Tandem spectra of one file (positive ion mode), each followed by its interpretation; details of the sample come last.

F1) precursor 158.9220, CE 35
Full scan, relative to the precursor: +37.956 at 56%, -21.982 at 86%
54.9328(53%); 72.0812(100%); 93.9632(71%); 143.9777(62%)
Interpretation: Likely inorganic or metal-containing ion. (p = 0.65). Retention time: 6.6 min.

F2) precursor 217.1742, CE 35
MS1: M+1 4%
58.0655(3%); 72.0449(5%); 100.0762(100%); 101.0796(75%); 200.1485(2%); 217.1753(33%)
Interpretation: Tentatively N-[3-(3-acetamidopropylamino)propyl]acetamide, CC(=O)NCCCNCCCNC(C)=O (C10H21N3O2, [M+H]+). The selected precursor is its M+1 isotope peak. (p = 0.60). Retention time: 6.6 min.

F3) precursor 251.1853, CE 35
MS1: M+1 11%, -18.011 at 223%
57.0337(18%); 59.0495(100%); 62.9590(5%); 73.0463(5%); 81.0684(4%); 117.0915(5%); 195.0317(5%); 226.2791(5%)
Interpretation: Tentatively Tetrapropylene glycol, CC(O)COC(C)COC(C)COC(C)CO or a related isomer (C12H26O5, [M+H]+). Class: Organooxygen compounds. (p = 0.51). Retention time: 6.6 min.
Fragment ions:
57.0337 C3H5O+
59.0495 C3H7O+
117.0915 C6H13O2+
Structure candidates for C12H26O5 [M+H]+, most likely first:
Tetrapropylene glycol, CC(O)COC(C)COC(C)COC(C)CO: 38%
CC(O)COCC(C)OC(C)COCC(C)O: 7%
1-[2-[2-(2-hydroxypropoxy)propoxy]propoxy]propan-2-ol, CC(O)COCC(C)OCC(C)OCC(C)O: 6%
3-[3-[3-(3-hydroxypropoxy)propoxy]propoxy]propan-1-ol, OCCCOCCCOCCCOCCCO: 4%
none of these: 45%

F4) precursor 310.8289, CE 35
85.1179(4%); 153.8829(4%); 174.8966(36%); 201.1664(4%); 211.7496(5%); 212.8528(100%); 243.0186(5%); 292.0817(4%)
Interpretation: Likely inorganic or metal-containing ion. This scan alone may not settle the call. (p = 0.78). Retention time: 6.5 min.

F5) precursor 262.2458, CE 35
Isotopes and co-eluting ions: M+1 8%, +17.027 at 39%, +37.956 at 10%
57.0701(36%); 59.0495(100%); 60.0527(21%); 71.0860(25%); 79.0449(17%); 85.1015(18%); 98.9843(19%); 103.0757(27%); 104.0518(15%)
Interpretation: Tentatively 1-[2-(2-methoxyethoxy)ethoxy]decane, CCCCCCCCCCOCCOCCOC or a related isomer (C15H32O3, [M+H]+). Class: Organooxygen compounds. The selected precursor is its M+1 isotope peak. (p = 0.57). Retention time: 6.6 min.

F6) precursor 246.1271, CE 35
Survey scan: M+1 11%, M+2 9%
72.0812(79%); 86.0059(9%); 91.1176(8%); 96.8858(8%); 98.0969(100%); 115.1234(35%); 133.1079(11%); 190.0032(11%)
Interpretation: Tentative composition C10H20N3O2S+. (p = 0.68). Retention time: 6.6 min.
Fragment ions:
72.0812 C4H10N+
86.0059 C3H4NS+
98.0969 C6H12N+
115.1234 C6H15N2+

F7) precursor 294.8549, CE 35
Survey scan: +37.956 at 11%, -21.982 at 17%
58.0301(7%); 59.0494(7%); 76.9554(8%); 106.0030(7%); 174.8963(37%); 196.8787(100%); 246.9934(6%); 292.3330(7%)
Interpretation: Likely inorganic or metal-containing ion. This scan alone may not settle the call. (p = 0.78). Retention time: 6.5 min.

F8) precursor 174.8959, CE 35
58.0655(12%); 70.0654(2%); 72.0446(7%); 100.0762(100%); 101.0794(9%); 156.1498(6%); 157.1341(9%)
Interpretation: No annotation. The spectrum may be mixed. Retention time: 6.6 min.

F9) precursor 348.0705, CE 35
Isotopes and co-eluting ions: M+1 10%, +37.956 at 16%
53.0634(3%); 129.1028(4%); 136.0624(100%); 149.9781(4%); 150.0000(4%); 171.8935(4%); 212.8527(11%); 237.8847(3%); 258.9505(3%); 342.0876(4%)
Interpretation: Likely formula C10H14N5O7P ([M+H]+, ion C10H15N5O7P+). (p = 0.74). Retention time: 6.5 min.
Fragment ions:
129.1028 C6H13N2O+
136.0624 C5H6N5+
Structure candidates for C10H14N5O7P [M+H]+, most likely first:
2'-Adenylic acid, Nc1ncnc2c1ncn2C1OC(CO)C(O)C1OP(=O)(O)O: 30%
3'-AMP, Nc1ncnc2c1ncn2C1OC(CO)C(OP(=O)(O)O)C1O: 5%
adenosine 5'-monophosphate, Nc1ncnc2c1ncn2C1OC(COP(=O)(O)O)C(O)C1O: 4%
none of these: 61%

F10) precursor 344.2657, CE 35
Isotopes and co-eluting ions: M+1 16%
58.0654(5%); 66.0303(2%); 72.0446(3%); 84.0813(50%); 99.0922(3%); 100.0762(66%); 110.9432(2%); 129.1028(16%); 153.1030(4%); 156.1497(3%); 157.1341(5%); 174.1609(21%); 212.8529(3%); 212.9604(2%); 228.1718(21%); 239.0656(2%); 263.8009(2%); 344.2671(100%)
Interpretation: No confident match or formula. Retention time: 6.5 min.

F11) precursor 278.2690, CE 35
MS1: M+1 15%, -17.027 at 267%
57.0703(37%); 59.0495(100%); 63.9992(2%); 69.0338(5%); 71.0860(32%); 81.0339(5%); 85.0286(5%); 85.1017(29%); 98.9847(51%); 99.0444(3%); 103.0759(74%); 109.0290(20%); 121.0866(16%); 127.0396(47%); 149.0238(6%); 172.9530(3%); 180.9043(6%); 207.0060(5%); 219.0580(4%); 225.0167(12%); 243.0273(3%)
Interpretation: Tentatively 1-[2-(2-methoxyethoxy)ethoxy]decane, CCCCCCCCCCOCCOCCOC or a related isomer (C15H32O3, [M+NH4]+). (p = 0.63). Retention time: 6.5 min.
Fragment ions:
57.0703 C4H9+
59.0495 C3H7O+
69.0338 C4H5O+
71.0860 C5H11+
85.1017 C6H13+
103.0759 C5H11O2+
121.0866 C5H13O3+
Structure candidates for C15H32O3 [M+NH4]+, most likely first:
1-[2-(2-methoxyethoxy)ethoxy]decane, CCCCCCCCCCOCCOCCOC: 63%
none of these: 37%

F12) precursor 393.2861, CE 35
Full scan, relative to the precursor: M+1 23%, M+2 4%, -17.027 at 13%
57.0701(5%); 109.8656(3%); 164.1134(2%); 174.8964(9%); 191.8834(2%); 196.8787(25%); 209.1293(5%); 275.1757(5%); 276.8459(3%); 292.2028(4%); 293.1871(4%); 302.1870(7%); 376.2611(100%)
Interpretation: Tentatively CC(C)(C)C(=O)Nc1cc(NC(=O)C(C)(C)C)cc(NC(=O)C(C)(C)C)c1 or a related isomer (C21H33N3O3, [M+NH4]+). Class: Benzene and substituted derivatives. (p = 0.50). Retention time: 6.5 min.
Fragment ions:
57.0701 C4H9+
209.1293 C11H17N2O2+
275.1757 C16H23N2O2+
292.2028 C16H26N3O2+
293.1871 C16H25N2O3+
376.2611 C21H34N3O3+
Structure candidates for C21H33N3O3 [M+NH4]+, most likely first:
CC(C)(C)C(=O)Nc1cc(NC(=O)C(C)(C)C)cc(NC(=O)C(C)(C)C)c1: 36%
none of these: 64%

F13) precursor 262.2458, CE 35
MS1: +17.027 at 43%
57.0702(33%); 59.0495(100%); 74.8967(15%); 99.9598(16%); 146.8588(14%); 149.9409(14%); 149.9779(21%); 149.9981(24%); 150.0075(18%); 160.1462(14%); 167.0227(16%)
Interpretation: Tentatively 1-[2-(2-methoxyethoxy)ethoxy]decane, CCCCCCCCCCOCCOCCOC or a related isomer (C15H32O3, [M+H]+). Class: Organooxygen compounds. The selected precursor is its M+1 isotope peak. (p = 0.52). Retention time: 6.5 min.

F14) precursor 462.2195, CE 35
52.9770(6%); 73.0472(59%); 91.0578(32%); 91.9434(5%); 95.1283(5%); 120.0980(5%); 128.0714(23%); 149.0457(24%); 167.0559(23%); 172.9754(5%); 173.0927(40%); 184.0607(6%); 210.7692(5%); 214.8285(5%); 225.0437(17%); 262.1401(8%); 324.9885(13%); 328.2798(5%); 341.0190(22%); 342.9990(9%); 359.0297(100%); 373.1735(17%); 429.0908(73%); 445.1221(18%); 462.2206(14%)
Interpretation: Likely siloxane background ion. (p = 0.95) The spectrum may be mixed. Retention time: 6.5 min.

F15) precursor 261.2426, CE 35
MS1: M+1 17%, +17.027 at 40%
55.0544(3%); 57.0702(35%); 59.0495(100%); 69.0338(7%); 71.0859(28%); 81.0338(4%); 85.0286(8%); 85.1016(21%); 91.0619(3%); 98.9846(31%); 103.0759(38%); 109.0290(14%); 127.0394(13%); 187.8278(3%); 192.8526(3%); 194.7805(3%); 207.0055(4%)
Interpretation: Tentatively 1-[2-(2-methoxyethoxy)ethoxy]decane, CCCCCCCCCCOCCOCCOC or a related isomer (C15H32O3, [M+H]+). Class: Organooxygen compounds. (p = 0.63). Retention time: 6.5 min.
Fragment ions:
57.0702 C4H9+
59.0495 C3H7O+
69.0338 C4H5O+
71.0859 C5H11+
85.1016 C6H13+
103.0759 C5H11O2+
Structure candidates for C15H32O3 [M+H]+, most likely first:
1-[2-(2-methoxyethoxy)ethoxy]decane, CCCCCCCCCCOCCOCCOC: 63%
none of these: 37%

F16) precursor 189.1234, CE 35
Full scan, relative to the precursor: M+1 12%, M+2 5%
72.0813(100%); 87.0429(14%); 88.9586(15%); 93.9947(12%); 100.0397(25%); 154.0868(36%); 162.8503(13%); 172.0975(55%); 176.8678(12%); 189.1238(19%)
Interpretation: Tentatively Succinate acylated putrescine, NCCCCNC(=O)CCC(=O)O (C8H16N2O3, [M+H]+). Class: Fatty Acyls. (p = 0.54). Retention time: 6.5 min.
Fragment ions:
72.0813 C4H10N+
100.0397 C4H6NO2+
154.0868 C8H12NO2+
172.0975 C8H14NO3+
189.1238 C8H17N2O3+ precursor
Structure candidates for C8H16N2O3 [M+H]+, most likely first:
Succinate acylated putrescine, NCCCCNC(=O)CCC(=O)O: 54%
none of these: 46%

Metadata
Organism or sample type: Vibrio cholerae
Mass spectrometer: Thermo Fusion Orbitrap
Strain: N16961 background
Method: hilic pos
Material: bacterial cells
Run details: factor: mutanat; sample source: Bacterial origin
Data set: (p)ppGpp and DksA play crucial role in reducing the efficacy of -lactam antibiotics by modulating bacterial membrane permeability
